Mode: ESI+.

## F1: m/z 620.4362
    '57.0700': 47 [C4H9+]
    '69.0911': 35
    '89.0595': 100 [C4H9O2+]
    '133.0857': 52 [C6H13O3+]
Annotation: [M+NH4]+ of C32H58O10; a weak lead is CCCCCCCCc1ccc(OCCOCCOCCOCCOCCOCCOCCOCCOCCO)cc1 or something close to it. Likely class: Phenol ethers. Estimated probability 0.51. CE 27.5.
Candidates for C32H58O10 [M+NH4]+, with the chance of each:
  CCCCCCCCc1ccc(OCCOCCOCCOCCOCCOCCOCCOCCOCCO)cc1: 0.23
  CCCCCCCCCCc1ccc(OC(O)COCCOCCOCCOCCOCCOCCOCCO)cc1: 0.05
  CCCCCCCCOCCOCCOCCOCCOCCOCCOCCOCCOCCOc1ccccc1: 0.04
  something else: 0.68
